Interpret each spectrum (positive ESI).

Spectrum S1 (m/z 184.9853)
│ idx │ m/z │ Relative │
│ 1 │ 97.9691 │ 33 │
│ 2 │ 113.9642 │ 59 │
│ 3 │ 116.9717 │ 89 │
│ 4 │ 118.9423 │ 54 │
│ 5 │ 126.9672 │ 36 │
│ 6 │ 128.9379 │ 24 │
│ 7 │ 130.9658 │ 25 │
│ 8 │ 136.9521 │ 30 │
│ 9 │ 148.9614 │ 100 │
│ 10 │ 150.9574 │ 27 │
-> Likely inorganic or metal-containing ion. Elutes at 735 s.

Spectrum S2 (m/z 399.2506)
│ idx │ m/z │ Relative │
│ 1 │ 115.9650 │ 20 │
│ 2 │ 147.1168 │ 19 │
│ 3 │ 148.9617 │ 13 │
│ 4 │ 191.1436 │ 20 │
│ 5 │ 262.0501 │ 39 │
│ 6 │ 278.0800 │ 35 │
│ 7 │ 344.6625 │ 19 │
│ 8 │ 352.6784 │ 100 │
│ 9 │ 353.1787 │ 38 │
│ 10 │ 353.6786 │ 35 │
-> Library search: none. No confident formula. Elutes at 686 s.

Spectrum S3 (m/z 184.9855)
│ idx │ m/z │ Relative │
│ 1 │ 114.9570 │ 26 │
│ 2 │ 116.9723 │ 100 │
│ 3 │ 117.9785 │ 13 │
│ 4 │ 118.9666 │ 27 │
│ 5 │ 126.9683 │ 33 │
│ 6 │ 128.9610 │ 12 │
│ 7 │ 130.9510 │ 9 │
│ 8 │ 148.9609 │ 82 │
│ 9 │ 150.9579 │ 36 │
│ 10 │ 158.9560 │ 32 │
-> Likely inorganic or metal-containing ion. Elutes at 642 s.

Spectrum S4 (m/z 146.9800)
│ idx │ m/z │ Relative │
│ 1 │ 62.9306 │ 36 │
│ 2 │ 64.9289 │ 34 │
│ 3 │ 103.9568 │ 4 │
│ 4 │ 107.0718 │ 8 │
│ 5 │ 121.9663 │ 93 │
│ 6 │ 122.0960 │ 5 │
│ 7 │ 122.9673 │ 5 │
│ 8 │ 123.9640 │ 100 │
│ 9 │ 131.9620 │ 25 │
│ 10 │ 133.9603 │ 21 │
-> Likely inorganic or metal-containing ion. Elutes at 729 s.

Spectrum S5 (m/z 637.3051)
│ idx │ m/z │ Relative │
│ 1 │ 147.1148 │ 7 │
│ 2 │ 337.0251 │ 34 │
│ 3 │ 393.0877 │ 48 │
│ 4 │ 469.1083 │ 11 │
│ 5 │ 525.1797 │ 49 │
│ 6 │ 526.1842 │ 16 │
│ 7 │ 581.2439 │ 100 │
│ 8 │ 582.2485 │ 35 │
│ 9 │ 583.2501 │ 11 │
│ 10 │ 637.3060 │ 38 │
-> Tentative composition C33H51O8P2+. Elutes at 499 s.
Structure candidates for C33H50O8P2 [M+H]+, most likely first: CC(C)(C)c1ccc(OP2(=O)OCC3(CO2)COP(=O)(Oc2ccc(C(C)(C)C)cc2C(C)(C)C)OC3)c(C(C)(C)C)c1 47%; something else 53%
Fragment ions: 393.0877 C15H23O8P2+; 525.1797 C25H35O8P2+; 581.2439 C29H43O8P2+; 637.3060 precursor

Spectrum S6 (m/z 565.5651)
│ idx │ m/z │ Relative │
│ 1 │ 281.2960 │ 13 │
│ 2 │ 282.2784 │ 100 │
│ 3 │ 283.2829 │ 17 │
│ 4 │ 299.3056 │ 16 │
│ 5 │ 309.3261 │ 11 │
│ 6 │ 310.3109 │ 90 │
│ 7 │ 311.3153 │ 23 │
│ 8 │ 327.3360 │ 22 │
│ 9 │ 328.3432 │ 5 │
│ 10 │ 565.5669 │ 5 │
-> Likely N-[2-(hexadecanoylamino)ethyl]octadecanamide, CCCCCCCCCCCCCCCCCC(=O)NCCNC(=O)CCCCCCCCCCCCCCC or a close isomer (C36H72N2O2, [M+H]+). Elutes at 569 s.
Structure candidates for C36H72N2O2 [M+H]+, most likely first: N-[2-(hexadecanoylamino)ethyl]octadecanamide, CCCCCCCCCCCCCCCCCC(=O)NCCNC(=O)CCCCCCCCCCCCCCC 73%; something else 27%
Fragment ions: 281.2960 C18H37N2+; 282.2784 C18H36NO+; 299.3056 C18H39N2O+; 309.3261 C20H41N2+; 310.3109 C20H40NO+; 327.3360 C20H43N2O+; 565.5669 precursor

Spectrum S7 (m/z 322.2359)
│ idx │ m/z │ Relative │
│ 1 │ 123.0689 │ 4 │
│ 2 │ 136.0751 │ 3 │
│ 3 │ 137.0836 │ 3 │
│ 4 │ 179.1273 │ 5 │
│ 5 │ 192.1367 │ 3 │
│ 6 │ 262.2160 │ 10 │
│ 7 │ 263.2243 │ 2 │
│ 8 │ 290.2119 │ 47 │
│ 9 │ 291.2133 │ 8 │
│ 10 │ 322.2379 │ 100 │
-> [M+H]+ of C19H31NO3; a weak lead is methyl 12-(5-hydroxy-6-methyl-2-pyridinyl)dodecanoate, COC(=O)CCCCCCCCCCCc1ccc(O)c(C)n1 or something close to it. Elutes at 287 s.
Structure candidates for C19H31NO3 [M+H]+, most likely first: methyl 12-(5-hydroxy-6-methyl-2-pyridinyl)dodecanoate, COC(=O)CCCCCCCCCCCc1ccc(O)c(C)n1 27%; something else 73%
Fragment ions: 136.0751 C8H10NO+; 192.1367 C12H18NO+; 262.2160 C17H28NO+; 290.2119 C18H28NO2+; 322.2379 precursor

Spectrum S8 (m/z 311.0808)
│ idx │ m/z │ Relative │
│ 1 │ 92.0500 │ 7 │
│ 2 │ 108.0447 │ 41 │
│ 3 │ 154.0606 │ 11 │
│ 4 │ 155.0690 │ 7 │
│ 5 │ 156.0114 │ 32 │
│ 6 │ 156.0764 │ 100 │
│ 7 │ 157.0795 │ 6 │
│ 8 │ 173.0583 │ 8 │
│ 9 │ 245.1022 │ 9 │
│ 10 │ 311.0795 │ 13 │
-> Likely Sulfadimethoxine, COc1cc(NS(=O)(=O)c2ccc(N)cc2)nc(OC)n1 (C12H14N4O4S, [M+H]+). Elutes at 234 s.
Structure candidates for C12H14N4O4S [M+H]+, most likely first: Sulfadimethoxine, COc1cc(NS(=O)(=O)c2ccc(N)cc2)nc(OC)n1 79%; sulphamoprine, COc1cc(OC)nc(NS(=O)(=O)c2ccc(N)cc2)n1 9%; Sulfadoxine, COc1ncnc(NS(=O)(=O)c2ccc(N)cc2)c1OC 5%; something else 7%
Fragment ions: 92.0500 C6H6N+ (piece *c1ccc(N)cc1); 108.0447 C6H6NO+; 154.0606 C6H8N3O2+ (piece *Nc1cc(OC)nc(OC)n1); 155.0690 C8H11O3+; 156.0114 C6H6NO2S+ (piece *S(=O)(=O)c1ccc(N)cc1); 156.0764 C6H10N3O2+ (piece *Nc1cc(OC)nc(OC)n1); 245.1022 C12H13N4O2+; 311.0795 precursor

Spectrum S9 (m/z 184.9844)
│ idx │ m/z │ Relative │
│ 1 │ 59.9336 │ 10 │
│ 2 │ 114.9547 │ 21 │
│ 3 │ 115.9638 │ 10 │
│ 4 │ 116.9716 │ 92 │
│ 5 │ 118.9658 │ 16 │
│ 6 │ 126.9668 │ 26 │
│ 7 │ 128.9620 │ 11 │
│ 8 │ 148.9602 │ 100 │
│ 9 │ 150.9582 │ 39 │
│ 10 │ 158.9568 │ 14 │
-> Likely inorganic or metal-containing ion. Elutes at 706 s.

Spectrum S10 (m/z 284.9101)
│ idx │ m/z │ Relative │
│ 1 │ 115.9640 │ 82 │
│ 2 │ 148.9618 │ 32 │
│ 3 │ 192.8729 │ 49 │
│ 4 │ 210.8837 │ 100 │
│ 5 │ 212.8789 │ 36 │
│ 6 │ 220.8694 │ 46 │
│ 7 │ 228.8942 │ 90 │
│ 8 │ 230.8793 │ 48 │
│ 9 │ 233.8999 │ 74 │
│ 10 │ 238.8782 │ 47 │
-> Likely inorganic or metal-containing ion. Elutes at 634 s.

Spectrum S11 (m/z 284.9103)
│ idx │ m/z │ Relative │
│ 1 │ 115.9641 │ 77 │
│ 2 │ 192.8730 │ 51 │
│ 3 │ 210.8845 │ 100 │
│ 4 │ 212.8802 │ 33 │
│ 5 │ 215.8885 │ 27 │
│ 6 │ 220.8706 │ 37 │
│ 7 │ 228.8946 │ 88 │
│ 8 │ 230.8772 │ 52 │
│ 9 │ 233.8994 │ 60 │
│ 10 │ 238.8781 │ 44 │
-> Likely inorganic or metal-containing ion. Elutes at 665 s.

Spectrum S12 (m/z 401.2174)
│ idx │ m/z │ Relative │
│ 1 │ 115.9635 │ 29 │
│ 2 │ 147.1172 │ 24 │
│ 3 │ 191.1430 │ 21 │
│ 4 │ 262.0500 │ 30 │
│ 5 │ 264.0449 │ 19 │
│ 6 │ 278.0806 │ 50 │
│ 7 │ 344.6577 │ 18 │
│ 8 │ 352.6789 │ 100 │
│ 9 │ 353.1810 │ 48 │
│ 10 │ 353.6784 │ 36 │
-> Likely metal adduct ion. Elutes at 685 s.

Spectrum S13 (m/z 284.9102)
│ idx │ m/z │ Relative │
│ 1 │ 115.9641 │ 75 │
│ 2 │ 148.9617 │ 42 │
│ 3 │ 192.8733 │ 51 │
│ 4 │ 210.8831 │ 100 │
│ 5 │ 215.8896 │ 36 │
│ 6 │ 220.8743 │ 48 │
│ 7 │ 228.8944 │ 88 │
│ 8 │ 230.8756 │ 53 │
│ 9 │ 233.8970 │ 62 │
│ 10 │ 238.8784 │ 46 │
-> Likely inorganic or metal-containing ion. Elutes at 696 s.

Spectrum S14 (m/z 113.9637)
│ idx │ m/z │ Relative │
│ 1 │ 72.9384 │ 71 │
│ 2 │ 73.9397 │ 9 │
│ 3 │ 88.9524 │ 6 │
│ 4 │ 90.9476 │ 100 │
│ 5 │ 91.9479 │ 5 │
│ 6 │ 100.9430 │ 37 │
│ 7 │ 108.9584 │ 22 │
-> Likely inorganic or metal-containing ion. Elutes at 736 s.

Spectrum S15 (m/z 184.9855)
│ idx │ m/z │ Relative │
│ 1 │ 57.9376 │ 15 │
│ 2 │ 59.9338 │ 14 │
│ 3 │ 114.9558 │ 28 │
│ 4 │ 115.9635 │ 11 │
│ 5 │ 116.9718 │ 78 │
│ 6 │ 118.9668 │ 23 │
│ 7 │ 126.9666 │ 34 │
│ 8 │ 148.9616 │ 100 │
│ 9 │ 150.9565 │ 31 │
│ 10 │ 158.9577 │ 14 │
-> Likely inorganic or metal-containing ion. Elutes at 672 s.

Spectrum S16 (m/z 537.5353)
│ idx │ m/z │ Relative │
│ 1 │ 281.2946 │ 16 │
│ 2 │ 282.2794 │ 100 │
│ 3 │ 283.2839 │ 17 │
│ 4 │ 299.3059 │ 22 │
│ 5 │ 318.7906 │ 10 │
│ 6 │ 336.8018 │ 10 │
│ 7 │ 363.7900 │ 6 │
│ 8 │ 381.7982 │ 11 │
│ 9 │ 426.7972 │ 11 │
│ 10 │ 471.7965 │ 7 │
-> [M+H]+ of C34H68N2O2; a weak lead is N-[2-(hexadecanoylamino)ethyl]hexadecanamide, CCCCCCCCCCCCCCCC(=O)NCCNC(=O)CCCCCCCCCCCCCCC or something close to it. This scan alone may not settle the call. Elutes at 682 s.
Structure candidates for C34H68N2O2 [M+H]+, most likely first: N-[2-(hexadecanoylamino)ethyl]hexadecanamide, CCCCCCCCCCCCCCCC(=O)NCCNC(=O)CCCCCCCCCCCCCCC 60%; something else 40%
Fragment ions: 281.2946 C18H37N2+; 282.2794 C18H36NO+; 299.3059 C18H39N2O+

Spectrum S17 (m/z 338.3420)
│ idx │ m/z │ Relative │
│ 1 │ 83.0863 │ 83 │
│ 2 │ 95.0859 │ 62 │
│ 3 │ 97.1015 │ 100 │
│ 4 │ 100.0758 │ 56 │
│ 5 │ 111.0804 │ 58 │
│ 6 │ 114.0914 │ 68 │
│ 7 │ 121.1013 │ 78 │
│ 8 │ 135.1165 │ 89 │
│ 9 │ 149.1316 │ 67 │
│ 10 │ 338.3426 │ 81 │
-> Ion C22H44NO+, likely [M+H]+ of C22H43NO; structure open. Elutes at 554 s.
Fragment ions: 83.0863 C6H11+; 95.0859 C7H11+; 97.1015 C7H13+; 100.0758 C5H10NO+; 111.0804 C7H11O+; 114.0914 C6H12NO+; 121.1013 C9H13+; 135.1165 C10H15+; 149.1316 C11H17+; 338.3426 precursor

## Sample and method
Instrument: impact
Method: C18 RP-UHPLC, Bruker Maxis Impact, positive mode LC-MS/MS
Run type: blank
MassIVE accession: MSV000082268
